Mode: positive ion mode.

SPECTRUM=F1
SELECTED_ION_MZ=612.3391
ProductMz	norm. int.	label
105.032	298	C7H5O+
111.042	168	C6H7O2+
129.055	129	C6H9O3+
177.089	999	C11H13O2+
178.092	160
183.102	130	C10H15O3+
201.109	152	C10H17O4+
273.172	189
274.172	81
315.172	119	C23H23O+
377.193	447	C21H29O6+
378.203	67
395.199	95
401.216	456	C20H33O8+
401.282	64	C29H37O+
473.272	111	C24H41O9+
505.241	70
523.253	130	C27H39O10+
524.254	95
595.309	130	C31H47O11+
609.330	62
612.344	72
C31H50NO11+; most likely C31H46O11 as [M+NH4]+. No structure assigned. This scan alone may not settle the call. Elutes at 6.0 min.

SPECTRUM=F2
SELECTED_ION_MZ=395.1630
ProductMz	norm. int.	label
105.032	65	C7H5O+
145.121	999	C8H17O2+
146.124	82
152.061	74
153.068	40
159.058	31
177.090	175	C11H13O2+
189.115	35
201.107	62
215.024	33
228.129	30
233.149	80
251.045	655	C12H12O4P+
252.049	88
273.169	34
277.062	82	C14H14O4P+
285.030	35
295.202	31
339.100	79	C16H20O6P+
377.197	56
393.257	76
395.159	348	C20H28O6P+ precursor
C20H28O6P+; most likely C20H27O6P as [M+H]+. No structure assigned. Elutes at 5.9 min.
Structure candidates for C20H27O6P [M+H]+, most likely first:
  CCCCOCCOCCOP(=O)(Oc1ccccc1)Oc1ccccc1 (in silico) (19%)
  other (81%)

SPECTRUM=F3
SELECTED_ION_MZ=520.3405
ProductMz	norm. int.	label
104.106	142	C5H14NO+
105.032	140	C7H5O+
117.086	67
124.998	163	C2H6O4P+
163.075	285	C10H11O2+
164.077	119
177.091	78	C11H13O2+
184.072	269	C5H15NO4P+
189.123	44
241.134	54
261.147	44	C16H21O3+
265.108	49
287.164	46
324.139	52
377.186	94
421.227	55
465.259	46
498.495	62
502.325	52	C26H49NO6P+
505.350	47
518.307	54
520.337	999	C26H51NO7P+ precursor
Tentative composition C26H51NO7P+. Likely class: Glycerophospholipids. Elutes at 5.7 min.

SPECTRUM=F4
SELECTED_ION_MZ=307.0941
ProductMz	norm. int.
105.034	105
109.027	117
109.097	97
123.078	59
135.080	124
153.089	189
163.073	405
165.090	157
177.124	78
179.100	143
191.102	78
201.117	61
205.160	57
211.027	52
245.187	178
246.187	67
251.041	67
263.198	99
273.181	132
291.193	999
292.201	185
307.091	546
Tentative composition C17H16NaO4+. Elutes at 5.8 min.

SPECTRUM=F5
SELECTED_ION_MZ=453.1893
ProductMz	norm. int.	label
105.032	213
106.037	27
115.074	399	C6H11O2+
123.042	33
163.136	22
177.090	999	C11H13O2+
178.093	107
195.094	20
273.166	30
315.180	181	C16H27O6+
316.184	32
317.192	31
377.193	97
378.199	32
437.216	29
453.186	413	C24H30NaO7+ precursor
Tentative composition C24H30NaO7+. This ion alone may not settle the call. Elutes at 6.0 min.

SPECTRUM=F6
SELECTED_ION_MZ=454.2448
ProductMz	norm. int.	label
105.032	116	C7H5O+
106.034	29
115.074	175	C6H11O2+
177.090	999	C11H13O2+
178.092	130
315.177	199	C16H27O6+
316.184	34
318.093	26
377.192	87	C21H29O6+
378.203	34
396.274	22
C23H36NO8+; most likely C23H32O8 as [M+NH4]+. No structure assigned. Elutes at 6.0 min.

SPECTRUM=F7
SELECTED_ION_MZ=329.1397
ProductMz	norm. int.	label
97.093	58
105.032	303	C7H5O+
119.048	163	C8H7O+
121.101	84	C9H13+
143.077	61
149.058	999	C9H9O2+
163.074	88	C10H11O2+
167.108	63
176.105	58
194.114	189
220.226	56
235.100	65
247.089	63
247.211	93
250.178	58
275.199	82
293.213	112
295.220	119
296.233	77
310.210	82
311.248	95
327.248	86
Tentative composition C19H21O5+. Elutes at 5.7 min.
Structure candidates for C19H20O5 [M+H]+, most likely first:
  2-(2-benzoyloxypropoxy)ethyl benzoate, CC(COCCOC(=O)c1ccccc1)OC(=O)c1ccccc1 (10%)
  other (90%)

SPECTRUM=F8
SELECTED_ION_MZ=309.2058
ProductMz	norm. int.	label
95.091	49
97.028	76	C5H5O2+
117.004	45
123.040	67
125.096	87	C8H13O+
127.074	45	C7H11O2+
150.124	44
153.028	114
154.037	45
177.128	49	C12H17O+
193.121	999	C12H17O2+
194.123	156
201.111	79	C10H17O4+
271.166	67
273.180	59
275.202	64
288.096	50
291.194	165	C18H27O3+
292.225	57
293.211	104
307.187	55
307.223	45
A weak lead: FA 18:4;O2, C18H28O4, [M+H]+. Elutes at 5.8 min.

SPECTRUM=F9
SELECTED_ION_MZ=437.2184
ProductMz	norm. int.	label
105.033	279	C7H5O+
106.035	28
115.074	317	C6H11O2+
123.042	42	C7H7O2+
177.090	999	C11H13O2+
178.093	101
315.179	110	C16H27O6+
316.182	27
377.193	77	C21H29O6+
Tentative composition C23H33O8+. This ion alone may not settle the call. Elutes at 6.0 min.

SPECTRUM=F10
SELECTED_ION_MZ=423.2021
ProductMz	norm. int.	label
101.061	43	C5H9O2+
105.032	235	C7H5O+
106.036	44
177.090	999	C11H13O2+
178.093	90
301.163	166	C15H25O6+
371.206	23
371.252	25
378.197	23
421.259	40
Tentative composition C22H31O8+. This ion alone may not settle the call. Elutes at 5.9 min.

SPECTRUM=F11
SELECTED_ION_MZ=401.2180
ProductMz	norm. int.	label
101.060	39	C5H9O2+
102.062	18
105.033	47	C7H5O+
111.043	77	C6H7O2+
117.055	18	C5H9O3+
129.052	23
163.075	93	C10H11O2+
183.103	41
199.073	79	C13H11O2+
200.073	24
201.110	255	C10H17O4+
202.114	74
255.159	56	C14H23O4+
273.171	32	C14H25O5+
274.172	18
299.161	138	C19H23O3+
300.163	32
329.150	24
381.255	20
399.247	28
399.304	19
401.215	999	C20H33O8+ precursor
Tentative composition C20H33O8+. Elutes at 6.1 min.

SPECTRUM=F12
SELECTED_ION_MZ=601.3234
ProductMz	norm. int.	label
101.058	30	C5H9O2+
105.034	12
109.098	13
111.043	197	C6H7O2+
129.054	85	C6H9O3+
147.080	13
165.091	19	C10H13O2+
177.091	12
183.104	14
184.107	13
201.111	378	C10H17O4+
202.114	48
255.153	23
256.162	15
365.134	55
366.136	13
383.218	15
401.216	68	C20H33O8+
402.217	22
529.259	16	C26H41O11+
598.312	22
601.320	999	C30H49O12+ precursor
[M+H]+ of C30H48O12; best candidate, uncertain: (AA-BD)3 cyclic, O=C1CCCCC(=O)OCCCCOC(=O)CCCCC(=O)OCCCCOC(=O)CCCCC(=O)OCCCCO1. Elutes at 6.2 min.
Structure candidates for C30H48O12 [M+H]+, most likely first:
  (AA-BD)3 cyclic, O=C1CCCCC(=O)OCCCCOC(=O)CCCCC(=O)OCCCCOC(=O)CCCCC(=O)OCCCCO1 (63%)
  other (37%)

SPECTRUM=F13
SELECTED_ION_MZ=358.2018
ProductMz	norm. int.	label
105.033	244	C7H5O+
107.047	47	C7H7O+
115.040	35
135.079	86	C9H11O+
161.095	102	C11H13O+
163.074	999	C10H11O2+
164.077	176
191.105	575	C12H15O2+
192.108	97
233.192	34
281.156	47
282.160	34
293.211	51
295.171	36
295.227	34
300.675	35
317.214	34
321.243	43
325.197	54
341.227	61
343.269	40
358.198	66	C21H28NO4+ precursor
Tentative composition C21H28NO4+. Elutes at 5.6 min.

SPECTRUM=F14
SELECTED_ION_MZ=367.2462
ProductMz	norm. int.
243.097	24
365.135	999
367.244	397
Composition C19H36NaO5+; not identified further. This ion alone may not settle the call. Some main peaks are unassigned, so the spectrum may be mixed. Elutes at 6.3 min.

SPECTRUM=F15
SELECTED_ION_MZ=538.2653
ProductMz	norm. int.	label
105.032	86	C7H5O+
106.035	24
123.042	22
145.047	24
177.090	999	C11H13O2+
178.092	109
199.095	215	C10H15O4+
200.096	30
201.110	43	C10H17O4+
309.130	43	C16H21O6+
327.141	132	C16H23O7+
328.147	22
345.152	65	C16H25O8+
377.192	78	C21H29O6+
378.199	23
399.200	146	C20H31O8+
400.200	29
401.225	22
402.210	21
521.238	32
521.344	22
538.259	72	C27H40NO10+ precursor
Tentative composition C27H40NO10+. Elutes at 5.8 min.

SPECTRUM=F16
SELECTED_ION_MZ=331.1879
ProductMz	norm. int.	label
105.031	360
106.034	129
120.909	59
126.097	56
143.089	56
149.059	999	C9H9O2+
150.060	301
155.101	81
157.080	62
167.041	67
171.100	64
178.124	70
191.177	107
196.140	56
230.127	59
263.159	62	C14H24NaO3+
275.197	64
277.210	67
296.223	64
315.163	64
329.170	153
331.186	408	C18H28NaO4+ precursor
Tentative composition C18H28NaO4+. This scan alone may not settle the call. Elutes at 5.8 min.
Structure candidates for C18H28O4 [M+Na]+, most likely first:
  2-(2-heptoxyethoxy)ethyl benzoate, CCCCCCCOCCOCCOC(=O)c1ccccc1 (24%)
  other (76%)

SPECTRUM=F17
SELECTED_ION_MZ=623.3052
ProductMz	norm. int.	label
97.065	34	C6H9O+
135.087	36
153.032	82
177.092	70	C11H13O2+
215.139	34
229.136	32
293.185	175
294.202	35
303.146	37	C14H23O7+
309.165	31
310.310	52
315.125	32	C11H23O10+
328.326	41
329.172	56
437.251	39
589.330	34
603.325	37
620.322	41
621.263	32
621.345	77
621.354	100
623.303	999	C30H48NaO12+ precursor
[M+Na]+ of C30H48O12, probably (AA-BD)3 cyclic, O=C1CCCCC(=O)OCCCCOC(=O)CCCCC(=O)OCCCCOC(=O)CCCCC(=O)OCCCCO1. This ion alone may not settle the call. Elutes at 5.9 min.

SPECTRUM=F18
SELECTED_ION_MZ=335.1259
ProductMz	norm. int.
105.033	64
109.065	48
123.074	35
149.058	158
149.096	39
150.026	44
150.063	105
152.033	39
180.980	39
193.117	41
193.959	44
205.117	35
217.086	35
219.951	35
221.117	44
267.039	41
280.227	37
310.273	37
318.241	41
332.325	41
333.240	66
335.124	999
Composition C19H20NaO4+; not identified further. This ion alone may not settle the call. Elutes at 6.2 min.

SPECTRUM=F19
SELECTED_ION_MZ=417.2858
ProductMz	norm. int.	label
101.062	66
111.042	78	C6H7O2+
123.116	72	C9H15+
127.112	75	C8H15O+
145.119	78
198.122	75
199.167	999	C12H23O2+
200.172	299
219.130	69
221.156	72
245.149	72
272.201	69
273.165	371	C14H25O5+
309.233	78
323.117	93
399.274	123	C22H39O6+
401.216	144
402.215	123
411.228	78
415.245	78
415.321	81
415.395	87
Tentative composition C22H41O7+. Elutes at 6.2 min.

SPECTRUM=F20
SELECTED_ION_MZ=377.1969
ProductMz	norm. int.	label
105.033	204	C7H5O+
106.037	29
111.045	25	C6H7O2+
123.043	32	C7H7O2+
163.076	151	C10H11O2+
163.095	26	C7H15O4+
164.074	26
177.090	267
178.091	42
182.084	33
183.100	85
184.105	45
201.110	56
214.016	29
219.197	26
234.183	31
235.068	83
255.155	60
310.066	32
374.338	26
375.231	46
377.194	999	C16H34NaO6S+ precursor
C16H34NaO6S+; most likely C16H34O6S as [M+Na]+. No structure assigned. This scan alone may not settle the call. Elutes at 6.1 min.
Structure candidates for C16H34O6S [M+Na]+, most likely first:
  2-(2-dodecoxyethoxy)ethyl hydrogen sulfate, CCCCCCCCCCCCOCCOCCOS(=O)(=O)O (33%)
  other (67%)

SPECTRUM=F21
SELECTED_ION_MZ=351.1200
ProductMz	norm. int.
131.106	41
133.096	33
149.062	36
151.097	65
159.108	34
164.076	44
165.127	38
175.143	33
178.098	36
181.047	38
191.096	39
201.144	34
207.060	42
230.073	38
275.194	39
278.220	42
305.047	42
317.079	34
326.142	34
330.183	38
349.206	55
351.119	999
Tentative composition C19H20NaO5+. This ion alone may not settle the call. Elutes at 5.7 min.

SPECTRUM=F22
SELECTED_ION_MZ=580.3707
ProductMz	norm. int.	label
111.044	336	C6H7O2+
155.069	150	C8H11O3+
173.076	84
177.090	182	C11H13O2+
183.105	98
201.114	276
245.138	154	C12H21O5+
273.169	569	C14H25O5+
274.171	159
345.224	427	C18H33O6+
346.219	119	C17H32NO6+
363.236	121	C18H35O7+
401.216	999
402.218	227
417.210	110
445.241	731
446.244	131
545.332	294	C28H49O10+
546.332	96
563.341	549	C28H51O11+
578.177	121
580.370	241	C28H54NO11+ precursor
Tentative composition C28H54NO11+. Elutes at 5.7 min.

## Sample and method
Species: Homo sapiens
MS platform: maXis
Preparation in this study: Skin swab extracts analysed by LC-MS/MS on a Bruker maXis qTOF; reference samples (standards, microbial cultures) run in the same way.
Run details: material: skin swab
Project: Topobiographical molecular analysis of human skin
